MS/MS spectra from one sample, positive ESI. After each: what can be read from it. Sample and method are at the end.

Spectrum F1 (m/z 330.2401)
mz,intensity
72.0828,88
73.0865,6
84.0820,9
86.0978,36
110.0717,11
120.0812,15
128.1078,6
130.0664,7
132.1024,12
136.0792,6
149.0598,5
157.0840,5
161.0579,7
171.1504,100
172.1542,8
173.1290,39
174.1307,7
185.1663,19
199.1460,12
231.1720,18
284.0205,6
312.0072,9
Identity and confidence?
Likely formula C16H31N3O4 ([M+H]+, ion C16H32N3O4+). tR 3.6 min.
Assigned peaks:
  231.1720 C11H23N2O3+ (loss of C5H9NO)
  199.1460 C10H19N2O2+ (loss of C6H13NO2)
  185.1663 C10H21N2O+ (loss of C6H11NO3)
  173.1290 C8H17N2O2+ (loss of C8H15NO2)
  171.1504 C9H19N2O+ (loss of C7H13NO3)
  149.0598 C9H9O2+ (loss of C7H23N3O2)
  132.1024 C6H14NO2+ (loss of C10H18N2O2)
  130.0664 C9H8N+
  128.1078 C7H14NO+
  120.0812 C8H10N+
  110.0717 C5H8N3+
  86.0978 C5H12N+
  84.0820 C5H10N+
Ranked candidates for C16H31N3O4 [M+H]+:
  Val-Val-Leu, CC(C)CC(NC(=O)C(NC(=O)C(N)C(C)C)C(C)C)C(=O)O, p=0.29
  Val-Val-Ile, CCC(C)C(NC(=O)C(NC(=O)C(N)C(C)C)C(C)C)C(=O)O, p=0.18
  other, p=0.53

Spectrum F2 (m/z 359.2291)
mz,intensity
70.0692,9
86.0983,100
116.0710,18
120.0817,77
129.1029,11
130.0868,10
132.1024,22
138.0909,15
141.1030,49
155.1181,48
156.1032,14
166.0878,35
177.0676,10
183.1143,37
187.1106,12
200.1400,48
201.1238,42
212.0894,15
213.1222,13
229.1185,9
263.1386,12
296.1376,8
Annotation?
Ion formula C16H31N4O5+; adduct and structure open. Likely class: Polypeptides. tR 3.7 min.
Assigned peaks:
  229.1185 C10H17N2O4+ (loss of C6H14N2O)
  201.1238 C9H17N2O3+ (loss of C7H14N2O2)
  200.1400 C9H18N3O2+ (loss of C7H13NO3)
  187.1106 C11H13N3+•
  183.1143 C9H15N2O2+ (loss of C7H16N2O3)
  177.0676 C9H9N2O2+ (loss of C7H22N2O3)
  166.0878 C9H12NO2+ (loss of C7H19N3O3)
  156.1032 C8H14NO2+
  155.1181 C8H15N2O+
  141.1030 C7H13N2O+
  138.0909 C6H10N4+•
  132.1024 C6H14NO2+
  130.0868 C6H12NO2+
  129.1029 C6H13N2O+
  120.0817 C8H10N+
  116.0710 C5H10NO2+

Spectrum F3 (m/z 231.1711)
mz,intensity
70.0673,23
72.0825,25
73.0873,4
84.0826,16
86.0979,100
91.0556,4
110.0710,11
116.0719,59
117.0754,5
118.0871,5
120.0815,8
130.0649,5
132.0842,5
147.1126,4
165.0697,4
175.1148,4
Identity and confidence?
Likely formula C11H22N2O3 ([M+H]+, ion C11H23N2O3+). Likely class: Carboxylic acids and derivatives. This scan alone may not settle the call. tR 3.0 min.
Assigned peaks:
  147.1126 C6H15N2O2+ (loss of C5H8O)
  120.0815 C8H10N+ (loss of C3H13NO3)
  118.0871 C5H12NO2+ (loss of C6H11NO)
  116.0719 C5H10NO2+ (loss of C6H13NO)
  91.0556 C7H7+ (loss of C4H16N2O3)
  86.0979 C5H12N+ (loss of C6H11NO3)

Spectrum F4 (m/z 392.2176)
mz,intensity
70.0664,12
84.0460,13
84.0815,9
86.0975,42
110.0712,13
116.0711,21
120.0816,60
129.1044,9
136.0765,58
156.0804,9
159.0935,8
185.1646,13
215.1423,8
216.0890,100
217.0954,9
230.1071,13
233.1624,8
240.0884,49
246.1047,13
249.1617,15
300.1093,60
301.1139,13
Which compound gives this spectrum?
Small ions: 120.0816 C8H10N+, 116.0711 C5H10NO2+, 86.0975 C5H12N+, 84.0815 C5H10N+, 84.0460 C4H6NO+, 70.0664 C4H8N+. Often a marker: 120.0816 (phenylalanine immonium), 86.0975 (leucine or isoleucine immonium); isomers are possible. tR 3.4 min.

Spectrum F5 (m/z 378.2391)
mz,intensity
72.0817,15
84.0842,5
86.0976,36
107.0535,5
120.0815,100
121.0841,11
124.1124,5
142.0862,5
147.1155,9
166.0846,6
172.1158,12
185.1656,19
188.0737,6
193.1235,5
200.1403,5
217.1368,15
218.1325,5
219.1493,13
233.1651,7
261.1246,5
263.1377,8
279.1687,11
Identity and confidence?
Tentatively Val-Ile-Phe, CCC(C)C(NC(=O)C(N)C(C)C)C(=O)NC(Cc1ccccc1)C(=O)O or a related isomer (C20H31N3O4, [M+H]+). Likely class: Polypeptides. tR 4.0 min.
Assigned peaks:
  261.1246 C14H17N2O3+ (loss of C6H15NO)
  233.1651 C14H21N2O+ (loss of C6H11NO3)
  219.1493 C13H19N2O+ (loss of C7H13NO3)
  200.1403 C9H18N3O2+ (loss of C11H14O2)
  193.1235 C12H17O2+ (loss of C8H15N3O2)
  185.1656 C10H21N2O+ (loss of C10H11NO3)
  142.0862 C7H12NO2+
  124.1124 C8H14N+
  120.0815 C8H10N+
  86.0976 C5H12N+
  72.0817 C4H10N+
Ranked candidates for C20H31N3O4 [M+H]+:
  Val-Leu-Phe, CC(C)CC(NC(=O)C(N)C(C)C)C(=O)NC(Cc1ccccc1)C(=O)O, p=0.19
  Val-Ile-Phe, CCC(C)C(NC(=O)C(N)C(C)C)C(=O)NC(Cc1ccccc1)C(=O)O, p=0.08
  other, p=0.73

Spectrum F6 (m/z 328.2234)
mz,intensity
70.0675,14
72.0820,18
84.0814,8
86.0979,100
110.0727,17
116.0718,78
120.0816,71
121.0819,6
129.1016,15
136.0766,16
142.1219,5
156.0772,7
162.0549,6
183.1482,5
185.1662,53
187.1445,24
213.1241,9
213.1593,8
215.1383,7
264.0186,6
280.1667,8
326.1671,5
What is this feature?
Tentatively Ile-Val-Pro, CCC(C)C(N)C(=O)NC(C(=O)N1CCCC1C(=O)O)C(C)C or a related isomer (C16H29N3O4, [M+H]+). Likely class: Carboxylic acids and derivatives. tR 3.3 min.
Assigned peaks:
  280.1667 C14H22N3O3+ (loss of C2H8O)
  213.1241 C10H17N2O3+ (loss of C6H13NO)
  187.1445 C9H19N2O2+ (loss of C7H11NO2)
  185.1662 C10H21N2O+ (loss of C6H9NO3)
  162.0549 C9H8NO2+ (loss of C7H22N2O2)
  156.0772 C6H10N3O2+ (loss of C10H20O2)
  136.0766 C8H10NO+ (loss of C8H20N2O3)
  120.0816 C8H10N+
  116.0718 C5H10NO2+
  110.0727 C5H8N3+
  86.0979 C5H12N+
  84.0814 C5H10N+
  72.0820 C4H10N+
Ranked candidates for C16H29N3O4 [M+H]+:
  Leu-Val-Pro, CC(C)CC(N)C(=O)NC(C(=O)N1CCCC1C(=O)O)C(C)C, p=0.07
  Val-Leu-Pro, CC(C)CC(NC(=O)C(N)C(C)C)C(=O)N1CCCC1C(=O)O, p=0.05
  Ile-Val-Pro, CCC(C)C(N)C(=O)NC(C(=O)N1CCCC1C(=O)O)C(C)C, p=0.04
  other, p=0.84

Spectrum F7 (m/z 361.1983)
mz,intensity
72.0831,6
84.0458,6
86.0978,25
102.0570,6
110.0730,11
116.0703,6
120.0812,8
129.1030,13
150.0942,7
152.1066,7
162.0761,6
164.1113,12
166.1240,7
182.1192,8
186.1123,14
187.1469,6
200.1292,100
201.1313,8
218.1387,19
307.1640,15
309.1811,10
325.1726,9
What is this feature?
Ion formula C16H29N2O7+; adduct and structure open. This scan alone may not settle the call. tR 3.2 min.
Assigned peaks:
  218.1387 C10H20NO4+ (loss of C6H9NO3)
  200.1292 C10H18NO3+ (loss of C6H11NO4)
  182.1192 C10H16NO2+ (loss of C6H13NO5)
  166.1240 C10H16NO+ (loss of C6H13NO6)
  162.0761 C6H12NO4+ (loss of C10H17NO3)
  129.1030 C6H13N2O+
  120.0812 C8H10N+
  116.0703 C5H10NO2+
  86.0978 C5H12N+
  84.0458 C4H6NO+

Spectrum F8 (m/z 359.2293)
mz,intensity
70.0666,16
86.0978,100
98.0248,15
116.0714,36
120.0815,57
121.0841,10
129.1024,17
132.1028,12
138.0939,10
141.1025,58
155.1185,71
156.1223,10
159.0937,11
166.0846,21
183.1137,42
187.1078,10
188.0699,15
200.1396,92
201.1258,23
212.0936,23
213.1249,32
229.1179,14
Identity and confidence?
Tentatively Asn-Ile-Leu, CCC(C)C(NC(=O)C(N)CC(N)=O)C(=O)NC(CC(C)C)C(=O)O or a related isomer (C16H30N4O5, [M+H]+). Likely class: Polypeptides. tR 3.6 min.
Assigned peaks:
  213.1249 C10H17N2O3+ (loss of C6H14N2O2)
  212.0936 C10H14NO4+ (loss of C6H17N3O)
  201.1258 C9H17N2O3+ (loss of C7H14N2O2)
  200.1396 C9H18N3O2+ (loss of C7H13NO3)
  187.1078 C8H15N2O3+ (loss of C8H16N2O2)
  183.1137 C9H15N2O2+ (loss of C7H16N2O3)
  159.0937 C10H11N2+
  155.1185 C8H15N2O+
  141.1025 C7H13N2O+
  132.1028 C6H14NO2+
  129.1024 C6H13N2O+
  120.0815 C8H10N+
  116.0714 C5H10NO2+
  98.0248 C4H4NO2+
  86.0978 C5H12N+
  70.0666 C4H8N+

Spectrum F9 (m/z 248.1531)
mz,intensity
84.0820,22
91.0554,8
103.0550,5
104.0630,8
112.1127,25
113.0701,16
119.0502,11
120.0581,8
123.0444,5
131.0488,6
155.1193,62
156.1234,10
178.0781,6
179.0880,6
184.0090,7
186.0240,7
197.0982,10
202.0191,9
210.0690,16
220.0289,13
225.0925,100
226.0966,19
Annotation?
Small ions: 155.1193 C8H15N2O+, 112.1127 C7H14N+, 84.0820 C5H10N+. Often a marker: 84.0820 (lysine or pipecolate immonium); isomers are possible. tR 3.5 min.

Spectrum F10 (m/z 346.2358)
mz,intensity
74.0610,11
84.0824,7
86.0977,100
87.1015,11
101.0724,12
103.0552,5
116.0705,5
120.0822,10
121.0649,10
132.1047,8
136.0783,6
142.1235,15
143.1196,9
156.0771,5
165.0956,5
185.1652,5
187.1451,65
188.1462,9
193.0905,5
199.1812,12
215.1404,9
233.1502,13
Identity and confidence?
Tentatively Thr-Leu-Ile, CCC(C)C(NC(=O)C(CC(C)C)NC(=O)C(N)C(C)O)C(=O)O or a related isomer (C16H31N3O5, [M+H]+). Likely class: Polypeptides. tR 3.7 min.
Assigned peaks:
  233.1502 C10H21N2O4+ (loss of C6H11NO)
  215.1404 C10H19N2O3+ (loss of C6H13NO2)
  199.1812 C11H23N2O+ (loss of C5H9NO4)
  187.1451 C9H19N2O2+ (loss of C7H13NO3)
  185.1652 C10H21N2O+ (loss of C6H11NO4)
  156.0771 C6H10N3O2+ (loss of C10H22O3)
  143.1196 C7H15N2O+
  142.1235 C8H16NO+
  121.0649 C8H9O+
  120.0822 C8H10N+
  116.0705 C5H10NO2+
  103.0552 C8H7+
  101.0724 C4H9N2O+
  86.0977 C5H12N+
  74.0610 C3H8NO+
Ranked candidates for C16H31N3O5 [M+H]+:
  Thr-Ile-Ile, CCC(C)C(NC(=O)C(NC(=O)C(N)C(C)O)C(C)CC)C(=O)O, p=0.13
  Thr-Ile-Leu, CCC(C)C(NC(=O)C(N)C(C)O)C(=O)NC(CC(C)C)C(=O)O, p=0.07
  Thr-Leu-Ile, CCC(C)C(NC(=O)C(CC(C)C)NC(=O)C(N)C(C)O)C(=O)O, p=0.05
  other, p=0.75

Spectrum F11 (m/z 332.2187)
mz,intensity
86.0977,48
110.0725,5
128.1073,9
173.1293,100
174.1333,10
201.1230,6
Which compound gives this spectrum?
Tentatively Ser-Ile-Leu, CCC(C)C(NC(=O)C(N)CO)C(=O)NC(CC(C)C)C(=O)O or a related isomer (C15H29N3O5, [M+H]+). Likely class: Carboxylic acids and derivatives. tR 3.7 min.
Assigned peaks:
  173.1293 C8H17N2O2+ (loss of C7H13NO3)
  128.1073 C7H14NO+
  110.0725 C5H8N3+
  86.0977 C5H12N+
Ranked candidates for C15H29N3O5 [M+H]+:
  Ser-Ile-Ile, CCC(C)C(NC(=O)C(NC(=O)C(N)CO)C(C)CC)C(=O)O, p=0.16
  Ser-Ile-Leu, CCC(C)C(NC(=O)C(N)CO)C(=O)NC(CC(C)C)C(=O)O, p=0.10
  Ser-Leu-Leu, CC(C)CC(NC(=O)C(CC(C)C)NC(=O)C(N)CO)C(=O)O, p=0.04
  Ser-Leu-Ile, CCC(C)C(NC(=O)C(CC(C)C)NC(=O)C(N)CO)C(=O)O, p=0.04
  other, p=0.66

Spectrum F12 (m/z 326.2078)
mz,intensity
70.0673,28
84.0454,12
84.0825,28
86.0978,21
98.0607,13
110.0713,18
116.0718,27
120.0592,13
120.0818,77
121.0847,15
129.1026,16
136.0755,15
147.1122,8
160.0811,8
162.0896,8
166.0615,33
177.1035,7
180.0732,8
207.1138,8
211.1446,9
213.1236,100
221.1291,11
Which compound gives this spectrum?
Likely formula C16H27N3O4 ([M+H]+, ion C16H28N3O4+). tR 3.1 min.
Assigned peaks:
  221.1291 C12H17N2O2+ (loss of C4H11NO2)
  213.1236 C10H17N2O3+ (loss of C6H11NO)
  211.1446 C11H19N2O2+ (loss of C5H9NO2)
  207.1138 C11H15N2O2+ (loss of C5H13NO2)
  177.1035 C10H13N2O+ (loss of C6H15NO3)
  166.0615 C7H8N3O2+ (loss of C9H20O2)
  136.0755 C8H10NO+ (loss of C8H18N2O3)
  129.1026 C6H13N2O+ (loss of C10H15NO3)
  120.0818 C8H10N+
  116.0718 C5H10NO2+
  110.0713 C5H8N3+
  98.0607 C5H8NO+
  86.0978 C5H12N+
  84.0454 C4H6NO+
Ranked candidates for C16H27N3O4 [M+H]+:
  Ile-Pro-Pro, CCC(C)C(N)C(=O)N1CCCC1C(=O)N1CCCC1C(=O)O, p=0.34
  Leu-Pro-Pro, CC(C)CC(N)C(=O)N1CCCC1C(=O)N1CCCC1C(=O)O, p=0.22
  other, p=0.44

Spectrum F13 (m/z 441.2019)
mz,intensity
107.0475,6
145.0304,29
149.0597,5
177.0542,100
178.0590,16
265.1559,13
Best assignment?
[M+H]+ of C24H28N2O6: Diferuloyl putrescine, COc1cc(C=CC(=O)NCCCCNC(=O)C=Cc2ccc(O)c(OC)c2)ccc1O. tR 4.5 min.

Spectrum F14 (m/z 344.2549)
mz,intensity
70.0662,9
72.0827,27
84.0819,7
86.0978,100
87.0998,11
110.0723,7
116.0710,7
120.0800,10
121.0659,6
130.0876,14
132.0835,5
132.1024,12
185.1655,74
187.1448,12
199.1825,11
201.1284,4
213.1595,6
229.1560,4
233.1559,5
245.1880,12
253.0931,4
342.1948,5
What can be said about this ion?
Tentatively Val-Leu-Ile, CCC(C)C(NC(=O)C(CC(C)C)NC(=O)C(N)C(C)C)C(=O)O or a related isomer (C17H33N3O4, [M+H]+). Likely class: Polypeptides. tR 3.7 min.
Assigned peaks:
  245.1880 C12H25N2O3+ (loss of C5H9NO)
  233.1559 C15H21O2+ (loss of C2H13N3O2)
  229.1560 C11H21N2O3+ (loss of C6H13NO)
  201.1284 C14H17O+ (loss of C3H17N3O3)
  199.1825 C11H23N2O+ (loss of C6H11NO3)
  187.1448 C9H19N2O2+ (loss of C8H15NO2)
  185.1655 C10H21N2O+ (loss of C7H13NO3)
  132.1024 C6H14NO2+
  130.0876 C6H12NO2+
  121.0659 C8H9O+
  116.0710 C5H10NO2+
  110.0723 C5H8N3+
  86.0978 C5H12N+
  84.0819 C5H10N+
  70.0662 C4H8N+
Ranked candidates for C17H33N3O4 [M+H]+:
  Val-Ile-Ile, CCC(C)C(NC(=O)C(NC(=O)C(N)C(C)C)C(C)CC)C(=O)O, p=0.06
  Val-Ile-Leu, CCC(C)C(NC(=O)C(N)C(C)C)C(=O)NC(CC(C)C)C(=O)O, p=0.04
  Val-Leu-Ile, CCC(C)C(NC(=O)C(CC(C)C)NC(=O)C(N)C(C)C)C(=O)O, p=0.03
  other, p=0.87

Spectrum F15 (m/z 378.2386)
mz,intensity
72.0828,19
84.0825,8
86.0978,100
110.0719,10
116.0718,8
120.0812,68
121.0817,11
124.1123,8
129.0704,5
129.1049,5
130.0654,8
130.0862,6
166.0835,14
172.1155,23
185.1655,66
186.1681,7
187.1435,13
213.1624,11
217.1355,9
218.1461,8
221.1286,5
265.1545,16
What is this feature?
Tentatively Val-Ile-Phe, CCC(C)C(NC(=O)C(N)C(C)C)C(=O)NC(Cc1ccccc1)C(=O)O or a related isomer (C20H31N3O4, [M+H]+). Likely class: Polypeptides. tR 3.9 min.
Assigned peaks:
  265.1545 C14H21N2O3+ (loss of C6H11NO)
  221.1286 C12H17N2O2+ (loss of C8H15NO2)
  217.1355 C13H17N2O+ (loss of C7H15NO3)
  213.1624 C11H21N2O2+ (loss of C9H11NO2)
  185.1655 C10H21N2O+ (loss of C10H11NO3)
  166.0835 C4H12N3O4+
  130.0862 C6H12NO2+
  130.0654 C9H8N+
  129.0704 C10H9+
  124.1123 C8H14N+
  120.0812 C8H10N+
  116.0718 C5H10NO2+
  110.0719 C5H8N3+
  86.0978 C5H12N+
Ranked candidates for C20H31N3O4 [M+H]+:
  Val-Leu-Phe, CC(C)CC(NC(=O)C(N)C(C)C)C(=O)NC(Cc1ccccc1)C(=O)O, p=0.19
  Val-Ile-Phe, CCC(C)C(NC(=O)C(N)C(C)C)C(=O)NC(Cc1ccccc1)C(=O)O, p=0.08
  other, p=0.73

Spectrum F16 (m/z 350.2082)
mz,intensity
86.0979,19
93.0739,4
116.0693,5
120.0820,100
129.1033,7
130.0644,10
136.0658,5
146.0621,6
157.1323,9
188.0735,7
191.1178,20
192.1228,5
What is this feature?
Tentatively Ala-Phe-Ile, CCC(C)C(NC(=O)C(Cc1ccccc1)NC(=O)C(C)N)C(=O)O or a related isomer (C18H27N3O4, [M+H]+). tR 3.9 min.
Assigned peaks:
  191.1178 C11H15N2O+ (loss of C7H13NO3)
  129.1033 C6H13N2O+
  120.0820 C8H10N+
  86.0979 C5H12N+

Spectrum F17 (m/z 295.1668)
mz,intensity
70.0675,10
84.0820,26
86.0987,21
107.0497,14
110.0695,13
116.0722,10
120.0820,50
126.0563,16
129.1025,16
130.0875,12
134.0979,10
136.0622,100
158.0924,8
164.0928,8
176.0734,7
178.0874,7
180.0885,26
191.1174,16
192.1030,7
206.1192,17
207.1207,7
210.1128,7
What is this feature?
[M+H]+ of C15H22N2O4; probably H-Leu-Tyr-OH, CC(C)CC(N)C(=O)NC(Cc1ccc(O)cc1)C(=O)O or a near isomer. Likely class: Carboxylic acids and derivatives. This scan alone may not settle the call. tR 3.1 min.
Assigned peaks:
  210.1128 C11H16NO3+ (loss of C4H7NO)
  206.1192 C12H16NO2+ (loss of C3H7NO2)
  192.1030 C11H14NO2+ (loss of C4H9NO2)
  178.0874 C10H12NO2+ (loss of C5H11NO2)
  164.0928 C6H14NO4+ (loss of C9H9N)
  136.0622 C4H10NO4+ (loss of C11H13N)
  134.0979 C9H12N+ (loss of C6H11NO4)
  130.0875 C6H12NO2+ (loss of C9H11NO2)
  129.1025 C6H13N2O+ (loss of C9H10O3)
  126.0563 C6H8NO2+ (loss of C9H15NO2)
  120.0820 C8H10N+ (loss of C7H13NO4)
  116.0722 C5H10NO2+ (loss of C10H13NO2)
  107.0497 C7H7O+ (loss of C8H16N2O3)
  84.0820 C5H10N+
Ranked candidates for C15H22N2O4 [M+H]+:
  H-Leu-Tyr-OH, CC(C)CC(N)C(=O)NC(Cc1ccc(O)cc1)C(=O)O, p=0.46
  Ile-Tyr, CCC(C)C(N)C(=O)NC(Cc1ccc(O)cc1)C(=O)O, p=0.07
  other, p=0.47

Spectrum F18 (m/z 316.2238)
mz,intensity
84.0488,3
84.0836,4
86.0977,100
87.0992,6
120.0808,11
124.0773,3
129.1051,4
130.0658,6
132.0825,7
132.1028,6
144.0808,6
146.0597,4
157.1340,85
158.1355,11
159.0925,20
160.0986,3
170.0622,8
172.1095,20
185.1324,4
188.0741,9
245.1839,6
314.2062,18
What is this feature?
Ion formula probably C15H30N3O4+. tR 3.7 min.
Assigned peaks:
  185.1324 C14H17+ (loss of CH13N3O4)
  172.1095 C7H14N3O2+ (loss of C8H16O2)
  170.0622 C11H8NO+ (loss of C4H22N2O3)
  159.0925 C10H11N2+ (loss of C5H19NO4)
  157.1340 C8H17N2O+ (loss of C7H13NO3)
  144.0808 C10H10N+ (loss of C5H20N2O4)
  132.1028 C6H14NO2+ (loss of C9H16N2O2)
  132.0825 C9H10N+ (loss of C6H20N2O4)
  130.0658 C9H8N+ (loss of C6H22N2O4)
  120.0808 C8H10N+ (loss of C7H20N2O4)
  86.0977 C5H12N+

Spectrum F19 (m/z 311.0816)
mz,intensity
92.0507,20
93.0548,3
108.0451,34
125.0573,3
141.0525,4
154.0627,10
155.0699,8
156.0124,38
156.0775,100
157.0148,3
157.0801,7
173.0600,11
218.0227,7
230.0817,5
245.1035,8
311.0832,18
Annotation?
[M+H]+ of C12H14N4O4S, probably Sulfadimethoxine, COc1cc(NS(=O)(=O)c2ccc(N)cc2)nc(OC)n1. Likely class: Benzene and substituted derivatives. tR 4.5 min.
Assigned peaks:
  311.0832 C12H15N4O4S+ precursor
  245.1035 C12H13N4O2+ (loss of H2O2S)
  156.0775 C6H10N3O2+ (loss of C6H5NO2S)
  156.0124 C6H6NO2S+ (loss of C6H9N3O2)
  154.0627 C6H8N3O2+ (loss of C6H7NO2S)
  108.0451 C6H6NO+
  92.0507 C6H6N+
Ranked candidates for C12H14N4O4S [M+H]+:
  Sulfadimethoxine, COc1cc(NS(=O)(=O)c2ccc(N)cc2)nc(OC)n1, p=0.78
  sulphamoprine, COc1cc(OC)nc(NS(=O)(=O)c2ccc(N)cc2)n1, p=0.09
  Sulfadoxine, COc1ncnc(NS(=O)(=O)c2ccc(N)cc2)c1OC, p=0.05
  other, p=0.08

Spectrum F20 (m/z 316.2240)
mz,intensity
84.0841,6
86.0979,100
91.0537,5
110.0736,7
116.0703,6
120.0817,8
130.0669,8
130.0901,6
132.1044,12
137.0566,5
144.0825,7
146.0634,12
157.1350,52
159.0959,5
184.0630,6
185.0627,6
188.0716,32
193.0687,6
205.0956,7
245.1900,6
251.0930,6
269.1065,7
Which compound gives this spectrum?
Ion formula probably C15H30N3O4+. tR 3.7 min.
Assigned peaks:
  157.1350 C8H17N2O+ (loss of C7H13NO3)
  144.0825 C10H10N+ (loss of C5H20N2O4)
  137.0566 C3H9N2O4+ (loss of C12H21N)
  130.0669 C9H8N+ (loss of C6H22N2O4)
  120.0817 C8H10N+ (loss of C7H20N2O4)
  116.0703 C5H10NO2+
  91.0537 C7H7+
  86.0979 C5H12N+

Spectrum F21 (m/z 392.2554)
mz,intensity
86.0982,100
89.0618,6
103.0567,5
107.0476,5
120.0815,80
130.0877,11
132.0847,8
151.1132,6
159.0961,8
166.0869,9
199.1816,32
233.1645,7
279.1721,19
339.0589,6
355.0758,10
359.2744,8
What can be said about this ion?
Ion formula C21H34N3O4+; adduct and structure open. tR 4.2 min.
Assigned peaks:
  279.1721 C15H23N2O3+ (loss of C6H11NO)
  199.1816 C11H23N2O+ (loss of C10H11NO3)
  166.0869 C9H12NO2+
  151.1132 C10H15O+
  130.0877 C6H12NO2+
  120.0815 C8H10N+

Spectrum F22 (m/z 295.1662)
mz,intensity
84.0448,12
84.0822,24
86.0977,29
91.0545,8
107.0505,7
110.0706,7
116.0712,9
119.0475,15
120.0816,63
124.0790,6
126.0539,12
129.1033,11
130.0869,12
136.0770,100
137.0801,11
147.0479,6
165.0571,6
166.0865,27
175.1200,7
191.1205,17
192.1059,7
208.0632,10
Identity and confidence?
[M+H]+ of C15H22N2O4; probably H-Tyr-Leu-OH, CC(C)CC(NC(=O)C(N)Cc1ccc(O)cc1)C(=O)O or a near isomer. Likely class: Carboxylic acids and derivatives. tR 3.2 min.
Assigned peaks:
  166.0865 C9H12NO2+ (loss of C6H11NO2)
  136.0770 C8H10NO+ (loss of C7H13NO3)
  130.0869 C6H12NO2+ (loss of C9H11NO2)
  129.1033 C6H13N2O+ (loss of C9H10O3)
  120.0816 C8H10N+ (loss of C7H13NO4)
  116.0712 C5H10NO2+ (loss of C10H13NO2)
  107.0505 C7H7O+ (loss of C8H16N2O3)
  91.0545 C7H7+
  86.0977 C5H12N+
  84.0822 C5H10N+
  84.0448 C4H6NO+

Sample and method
Sample origin: Mus musculus
Instrument: maXis
Preparation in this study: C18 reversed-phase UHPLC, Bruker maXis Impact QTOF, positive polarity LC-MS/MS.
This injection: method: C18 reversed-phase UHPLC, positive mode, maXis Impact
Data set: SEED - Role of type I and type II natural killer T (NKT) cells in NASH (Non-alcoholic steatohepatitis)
